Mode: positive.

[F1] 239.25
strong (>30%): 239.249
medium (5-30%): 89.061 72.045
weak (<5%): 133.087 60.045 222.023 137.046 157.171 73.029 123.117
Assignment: Fragments with one fitting formula: 157.171 C9H21N2+, 123.117 C9H15+. Retention time: 2.6 min.

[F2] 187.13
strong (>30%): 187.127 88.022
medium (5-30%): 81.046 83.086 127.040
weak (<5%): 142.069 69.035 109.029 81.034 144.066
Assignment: No confident match or formula. Retention time: 2.6 min.

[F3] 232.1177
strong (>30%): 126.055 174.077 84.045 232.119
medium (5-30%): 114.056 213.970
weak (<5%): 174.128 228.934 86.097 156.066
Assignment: Fragments with one fitting formula: 126.055 C6H8NO2+, 114.056 C5H8NO2+, 84.045 C4H6NO+. Retention time: 2.6 min.

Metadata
Source: Bradyrhizobium
Instrument: Q Exactive
Preparation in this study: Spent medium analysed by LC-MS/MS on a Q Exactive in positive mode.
Material: spent medium
Method: Q Exactive, positive mode, LC-MS/MS
Strain: URHA0013
Treatment: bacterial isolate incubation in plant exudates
Data set: Avena isolates exudates uptake
